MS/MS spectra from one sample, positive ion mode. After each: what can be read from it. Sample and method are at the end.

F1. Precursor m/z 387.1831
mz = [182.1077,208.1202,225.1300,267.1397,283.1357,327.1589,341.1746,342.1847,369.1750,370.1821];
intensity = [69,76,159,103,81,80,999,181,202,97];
assignment = ["","","C16H17O+ (loss of C6H10O5)","C18H19O2+ (loss of C4H8O4)","C18H19O3+ (loss of C4H8O3)","C20H23O4+ (loss of C2H4O2)","C21H25O4+ (loss of CH2O2)","","",""]
Tentative composition C22H27O6+. A better scan would help confirm this. RT 2.9 min.
Structure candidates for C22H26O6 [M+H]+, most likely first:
COc1ccc(C(=O)C2COC(c3ccc(OC)c(OC)c3)C2C)cc1OC, p=10%
1,4-bis(3,4-dimethoxyphenyl)-2,3-dimethylbutane-1,4-dione, COc1ccc(C(=O)C(C)C(C)C(=O)c2ccc(OC)c(OC)c2)cc1OC, p=6%
COc1ccc(C2OC(c3ccc4c(c3OC)OCO4)C(C)C2C)cc1OC, p=3%
something else, p=81%

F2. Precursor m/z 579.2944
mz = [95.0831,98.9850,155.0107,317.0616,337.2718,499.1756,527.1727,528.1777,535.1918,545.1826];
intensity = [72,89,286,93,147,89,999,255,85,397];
Tentative composition C27H48O11P+. This ion alone may not settle the call. Much of the strong signal is not assigned to this ion. RT 3.6 min.

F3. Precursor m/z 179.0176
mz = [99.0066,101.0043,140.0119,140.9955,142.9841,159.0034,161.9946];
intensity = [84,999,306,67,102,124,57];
assignment = ["","C2H6NaOS+ (loss of C2H6OS)","","","","",""]
Tentative composition C4H12NaO2S2+. A better scan would help confirm this. RT 0.6 min.

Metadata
Mass spectrometer: Maxis II HD Bruker q-TOF
Sample metadata: run type: standard
Dataset: NIH NGC Natural Products 2406 Standards analyzed by untargeted LC-MS/MS in positive ionization mode - part 1
